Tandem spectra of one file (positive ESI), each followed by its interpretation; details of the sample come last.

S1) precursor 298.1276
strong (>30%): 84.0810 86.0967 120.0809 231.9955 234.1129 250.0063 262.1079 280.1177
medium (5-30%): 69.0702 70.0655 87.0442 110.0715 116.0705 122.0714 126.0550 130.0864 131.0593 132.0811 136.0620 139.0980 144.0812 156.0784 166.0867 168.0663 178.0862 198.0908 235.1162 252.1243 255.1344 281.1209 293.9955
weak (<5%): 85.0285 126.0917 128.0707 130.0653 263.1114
Tentative composition C14H20NO6+. This scan alone may not settle the call. RT = 0.9 min.
Annotated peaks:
m/z 69.0702 C5H9+
m/z 70.0655 C4H8N+
m/z 84.0810 C5H10N+
m/z 85.0285 C4H5O2+
m/z 86.0967 C5H12N+
m/z 87.0442 C4H7O2+
m/z 116.0705 C5H10NO2+
m/z 120.0809 C8H10N+
m/z 126.0550 C6H8NO2+
m/z 126.0917 C7H12NO+
m/z 128.0707 C6H10NO2+
m/z 130.0653 C9H8N+
m/z 130.0864 C6H12NO2+
m/z 132.0811 C9H10N+
m/z 144.0812 C10H10N+
m/z 166.0867 C9H12NO2+
m/z 168.0663 C8H10NO3+
m/z 178.0862 C10H12NO2+
m/z 198.0908 C13H12NO+
m/z 234.1129 C13H16NO3+ (CH2O2 + H2O lost)
m/z 252.1243 C13H18NO4+ (CH2O2 lost)
m/z 262.1079 C14H16NO4+ (2 H2O lost)
m/z 280.1177 C14H18NO5+ (H2O lost)

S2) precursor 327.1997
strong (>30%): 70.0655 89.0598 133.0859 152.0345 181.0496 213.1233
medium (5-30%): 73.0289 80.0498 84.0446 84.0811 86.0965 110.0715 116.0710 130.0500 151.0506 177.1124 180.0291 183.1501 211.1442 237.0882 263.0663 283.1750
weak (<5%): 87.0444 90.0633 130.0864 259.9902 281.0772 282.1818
Fragments with one fitting formula: 130.0500 C5H8NO3+, 116.0710 C5H10NO2+, 89.0598 C4H9O2+, 86.0965 C5H12N+, 84.0811 C5H10N+, 84.0446 C4H6NO+, 80.0498 C5H6N+, 73.0289 C3H5O2+, 70.0655 C4H8N+. No formula scored well. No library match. RT = 1.3 min

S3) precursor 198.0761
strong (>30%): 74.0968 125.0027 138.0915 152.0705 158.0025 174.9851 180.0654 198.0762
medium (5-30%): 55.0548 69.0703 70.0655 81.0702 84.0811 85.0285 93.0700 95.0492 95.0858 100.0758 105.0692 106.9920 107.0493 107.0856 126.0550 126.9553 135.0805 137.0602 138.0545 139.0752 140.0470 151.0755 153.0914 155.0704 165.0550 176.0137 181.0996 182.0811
Ion formula C9H12NO4+; adduct and structure open. RT = 0.8 min.
Candidates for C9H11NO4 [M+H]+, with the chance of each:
dopa, NC(Cc1ccc(O)c(O)c1)C(=O)O, p=0.10
alapyridaine, CC(C(=O)[O-])[n+]1cc(O)ccc1CO, p=0.09
N-Hydroxytyrosine, O=C(O)C(Cc1ccc(O)cc1)NO, p=0.06
other, p=0.75
Annotated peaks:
m/z 55.0548 C4H7+
m/z 69.0703 C5H9+
m/z 70.0655 C4H8N+
m/z 81.0702 C6H9+
m/z 84.0811 C5H10N+
m/z 85.0285 C4H5O2+
m/z 93.0700 C7H9+
m/z 95.0492 C6H7O+
m/z 95.0858 C7H11+
m/z 100.0758 C5H10NO+ (C4H2O3 lost)
m/z 105.0692 C8H9+ (CH3NO4 lost)
m/z 107.0493 C7H7O+ (C2H5NO3 lost)
m/z 107.0856 C8H11+ (CHNO4 lost)
m/z 126.0550 C6H8NO2+ (C3H4O2 lost)
m/z 137.0602 C8H9O2+ (CH3NO2 lost)
m/z 138.0545 C7H8NO2+ (C2H4O2 lost)
m/z 139.0752 C8H11O2+ (CHNO2 lost)
m/z 140.0470 C7H8O3+•
m/z 152.0705 C8H10NO2+ (CH2O2 lost)
m/z 155.0704 C8H11O3+ (HNCO lost)
m/z 180.0654 C9H10NO3+ (H2O lost)
m/z 198.0762 precursor

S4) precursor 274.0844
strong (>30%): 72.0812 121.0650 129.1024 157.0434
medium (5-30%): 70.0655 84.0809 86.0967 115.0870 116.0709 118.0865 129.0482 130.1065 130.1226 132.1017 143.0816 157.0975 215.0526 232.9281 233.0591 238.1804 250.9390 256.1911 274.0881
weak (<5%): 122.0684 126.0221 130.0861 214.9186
Fragments with one fitting formula: 143.0816 C6H11N2O2+, 118.0865 C5H12NO2+, 116.0709 C5H10NO2+, 115.0870 C5H11N2O+, 86.0967 C5H12N+, 84.0809 C5H10N+, 72.0812 C4H10N+, 70.0655 C4H8N+. No formula scored well. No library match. RT = 1.0 min

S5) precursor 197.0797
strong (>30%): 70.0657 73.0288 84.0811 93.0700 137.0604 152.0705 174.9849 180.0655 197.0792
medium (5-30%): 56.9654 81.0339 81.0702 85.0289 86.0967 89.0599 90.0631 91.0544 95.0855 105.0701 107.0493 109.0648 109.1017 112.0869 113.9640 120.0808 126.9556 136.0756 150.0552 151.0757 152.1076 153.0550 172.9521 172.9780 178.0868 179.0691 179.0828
Precursor loses H2O to 179.0691. Fragments with one fitting formula: 153.0550 C8H9O3+, 120.0808 C8H10N+, 109.1017 C8H13+, 105.0701 C8H9+, 95.0855 C7H11+, 93.0700 C7H9+, 91.0544 C7H7+, 89.0599 C4H9O2+, 85.0289 C4H5O2+, 81.0702 C6H9+, 81.0339 C5H5O+, 73.0288 C3H5O2+. No formula scored well. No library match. RT = 1.0 min

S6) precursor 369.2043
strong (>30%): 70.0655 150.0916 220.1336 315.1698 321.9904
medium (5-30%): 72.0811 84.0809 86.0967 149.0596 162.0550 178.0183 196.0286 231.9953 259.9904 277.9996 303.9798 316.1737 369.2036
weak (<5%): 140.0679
Fragments with one fitting formula: 86.0967 C5H12N+, 84.0809 C5H10N+, 72.0811 C4H10N+, 70.0655 C4H8N+. No formula scored well. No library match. RT = 1.2 min

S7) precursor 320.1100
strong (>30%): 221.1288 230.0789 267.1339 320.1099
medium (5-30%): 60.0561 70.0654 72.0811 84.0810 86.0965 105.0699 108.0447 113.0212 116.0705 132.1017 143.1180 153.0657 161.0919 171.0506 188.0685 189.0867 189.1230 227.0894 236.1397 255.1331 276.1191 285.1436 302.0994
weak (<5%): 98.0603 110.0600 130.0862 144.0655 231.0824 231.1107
Tentative composition C14H19NNaO6+. This scan alone may not settle the call. RT = 0.8 min.
Annotated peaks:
m/z 70.0654 C4H8N+
m/z 72.0811 C4H10N+
m/z 84.0810 C5H10N+
m/z 86.0965 C5H12N+
m/z 98.0603 C5H8NO+
m/z 105.0699 C8H9+
m/z 108.0447 C6H6NO+
m/z 110.0600 C6H8NO+
m/z 113.0212 C3H6NaO3+
m/z 116.0705 C5H10NO2+
m/z 130.0862 C6H12NO2+
m/z 132.1017 C6H14NO2+
m/z 144.0655 C6H10NO3+
m/z 188.0685 C9H11NNaO2+
m/z 227.0894 C9H16NaO5+ (C5H3NO lost)
m/z 230.0789 C11H13NNaO3+ (C3H6O3 lost)
m/z 302.0994 C14H17NNaO5+ (H2O lost)
m/z 320.1099 precursor

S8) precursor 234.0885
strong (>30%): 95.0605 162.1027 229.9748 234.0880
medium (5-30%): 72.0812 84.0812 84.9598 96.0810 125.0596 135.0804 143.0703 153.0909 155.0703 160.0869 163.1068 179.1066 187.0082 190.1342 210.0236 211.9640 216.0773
Tentative composition C11H12N3O3+. This spectrum alone may not be enough to confirm it. RT = 1.3 min.
Candidates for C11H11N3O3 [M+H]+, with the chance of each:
O=Cc1cccn1C(Cc1cnc[nH]1)C(=O)O (in silico), p=0.12
other, p=0.88
Annotated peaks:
m/z 95.0605 C5H7N2+
m/z 125.0596 C7H9O2+
m/z 135.0804 C9H11O+ (C2HN3O2 lost)
m/z 160.0869 C9H10N3+ (C2H2O3 lost)
m/z 162.1027 C9H12N3+ (C2O3 lost)
m/z 216.0773 C11H10N3O2+ (H2O lost)
m/z 234.0880 precursor

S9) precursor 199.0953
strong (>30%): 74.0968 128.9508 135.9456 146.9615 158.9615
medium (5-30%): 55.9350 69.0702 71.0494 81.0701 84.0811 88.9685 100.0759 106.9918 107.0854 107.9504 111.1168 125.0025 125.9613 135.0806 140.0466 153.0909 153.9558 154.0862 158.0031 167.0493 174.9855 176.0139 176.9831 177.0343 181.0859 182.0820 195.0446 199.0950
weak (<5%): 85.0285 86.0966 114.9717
Fragments with one fitting formula: 111.1168 C8H15+, 107.0854 C8H11+, 81.0701 C6H9+, 71.0494 C4H7O+, 69.0702 C5H9+. No formula scored well. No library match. RT = 1.3 min

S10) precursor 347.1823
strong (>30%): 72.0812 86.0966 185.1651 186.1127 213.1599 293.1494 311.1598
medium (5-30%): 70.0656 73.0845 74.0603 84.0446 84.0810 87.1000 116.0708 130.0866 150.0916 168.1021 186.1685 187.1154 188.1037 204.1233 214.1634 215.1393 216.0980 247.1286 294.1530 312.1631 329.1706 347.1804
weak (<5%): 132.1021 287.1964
Likely formula C15H26N2O7 ([M+H]+, ion C15H27N2O7+). Likely class: Carboxylic acids and derivatives. RT = 0.8 min.
Annotated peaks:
m/z 70.0656 C4H8N+
m/z 72.0812 C4H10N+
m/z 74.0603 C3H8NO+
m/z 84.0446 C4H6NO+
m/z 84.0810 C5H10N+
m/z 86.0966 C5H12N+
m/z 116.0708 C5H10NO2+
m/z 130.0866 C6H12NO2+
m/z 132.1021 C6H14NO2+
m/z 150.0916 C9H12NO+
m/z 168.1021 C9H14NO2+
m/z 185.1651 C10H21N2O+
m/z 186.1127 C9H16NO3+
m/z 204.1233 C9H18NO4+
m/z 213.1599 C11H21N2O2+
m/z 215.1393 C10H19N2O3+
m/z 247.1286 C10H19N2O5+
m/z 293.1494 C15H21N2O4+ (3 H2O lost)
m/z 311.1598 C15H23N2O5+ (2 H2O lost)
m/z 329.1706 C15H25N2O6+ (H2O lost)
m/z 347.1804 precursor

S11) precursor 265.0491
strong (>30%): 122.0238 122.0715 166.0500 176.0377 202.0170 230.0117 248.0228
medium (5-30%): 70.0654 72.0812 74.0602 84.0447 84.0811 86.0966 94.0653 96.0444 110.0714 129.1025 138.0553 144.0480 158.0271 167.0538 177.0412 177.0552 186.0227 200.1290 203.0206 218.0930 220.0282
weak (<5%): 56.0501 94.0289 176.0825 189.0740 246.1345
Tentative composition C8H13N2O6S+. RT = 1.2 min.
Annotated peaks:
m/z 56.0501 C3H6N+
m/z 70.0654 C4H8N+
m/z 72.0812 C4H10N+
m/z 74.0602 C3H8NO+
m/z 84.0447 C4H6NO+
m/z 84.0811 C5H10N+
m/z 86.0966 C5H12N+
m/z 94.0289 C5H4NO+
m/z 94.0653 C6H8N+
m/z 96.0444 C5H6NO+
m/z 122.0238 C6H4NO2+
m/z 129.1025 C6H13N2O+
m/z 138.0553 C7H8NO2+
m/z 144.0480 C6H10NOS+
m/z 158.0271 C6H8NO2S+
m/z 166.0500 C8H8NO3+ (H5NO3S lost)
m/z 176.0377 C6H10NO3S+ (C2H3NO3 lost)
m/z 186.0227 C7H8NO3S+ (CH5NO3 lost)
m/z 202.0170 C7H8NO4S+ (CH5NO2 lost)
m/z 220.0282 C7H10NO5S+ (CH3NO lost)
m/z 230.0117 C8H8NO5S+ (H2O + NH3 lost)
m/z 248.0228 C8H10NO6S+ (NH3 lost)

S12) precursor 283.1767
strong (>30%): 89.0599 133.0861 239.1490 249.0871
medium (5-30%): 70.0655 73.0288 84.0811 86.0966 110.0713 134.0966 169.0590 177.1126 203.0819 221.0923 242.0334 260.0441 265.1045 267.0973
Fragments with one fitting formula: 134.0966 C9H12N+, 89.0599 C4H9O2+, 86.0966 C5H12N+, 84.0811 C5H10N+, 73.0288 C3H5O2+, 70.0655 C4H8N+. No formula scored well. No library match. RT = 0.8 min

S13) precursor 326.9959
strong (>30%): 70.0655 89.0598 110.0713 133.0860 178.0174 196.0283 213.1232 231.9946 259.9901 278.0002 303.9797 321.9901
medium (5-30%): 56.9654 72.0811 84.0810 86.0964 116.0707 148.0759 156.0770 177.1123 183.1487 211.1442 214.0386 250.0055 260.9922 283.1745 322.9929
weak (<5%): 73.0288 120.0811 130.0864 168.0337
Fragments with one fitting formula: 116.0707 C5H10NO2+, 110.0713 C5H8N3+, 89.0598 C4H9O2+, 86.0964 C5H12N+, 84.0810 C5H10N+, 72.0811 C4H10N+, 70.0655 C4H8N+. No formula scored well. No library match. RT = 1.1 min

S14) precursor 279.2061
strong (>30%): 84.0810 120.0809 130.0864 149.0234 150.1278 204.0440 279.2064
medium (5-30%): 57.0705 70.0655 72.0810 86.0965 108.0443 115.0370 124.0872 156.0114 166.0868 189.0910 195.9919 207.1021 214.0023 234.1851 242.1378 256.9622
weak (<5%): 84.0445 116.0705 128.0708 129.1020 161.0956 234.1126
Fragments with one fitting formula: 150.1278 C10H16N+, 120.0809 C8H10N+, 86.0965 C5H12N+, 84.0810 C5H10N+, 72.0810 C4H10N+, 70.0655 C4H8N+, 57.0705 C4H9+. Candidate ion formulas, none certain: C16H27N2O2+ (59% of fragment height). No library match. RT = 1.2 min

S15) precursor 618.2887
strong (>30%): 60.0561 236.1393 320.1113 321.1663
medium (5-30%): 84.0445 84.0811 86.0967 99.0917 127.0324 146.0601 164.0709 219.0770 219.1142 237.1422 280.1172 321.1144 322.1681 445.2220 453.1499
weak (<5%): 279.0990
Fragments with one fitting formula: 99.0917 C5H11N2+, 86.0967 C5H12N+, 84.0811 C5H10N+, 84.0445 C4H6NO+. No formula scored well. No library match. RT = 0.6 min

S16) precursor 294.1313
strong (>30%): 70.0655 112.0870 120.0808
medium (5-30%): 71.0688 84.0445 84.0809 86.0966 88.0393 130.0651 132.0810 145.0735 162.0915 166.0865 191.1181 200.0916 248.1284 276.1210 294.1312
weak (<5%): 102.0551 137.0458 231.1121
Tentative composition C15H20NO5+. RT = 1.0 min.
Annotated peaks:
m/z 70.0655 C4H8N+
m/z 84.0445 C4H6NO+
m/z 84.0809 C5H10N+
m/z 86.0966 C5H12N+
m/z 88.0393 C3H6NO2+
m/z 102.0551 C4H8NO2+
m/z 120.0808 C8H10N+
m/z 130.0651 C9H8N+
m/z 132.0810 C9H10N+
m/z 162.0915 C10H12NO+
m/z 166.0865 C9H12NO2+
m/z 200.0916 C9H14NO4+ (C6H6O lost)
m/z 248.1284 C14H18NO3+ (CH2O2 lost)
m/z 294.1312 precursor

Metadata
Source: Mus musculus
Instrument: Q Exactive
Run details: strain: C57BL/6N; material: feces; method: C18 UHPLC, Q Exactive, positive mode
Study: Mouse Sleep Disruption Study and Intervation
Tags: Sleep Disruption
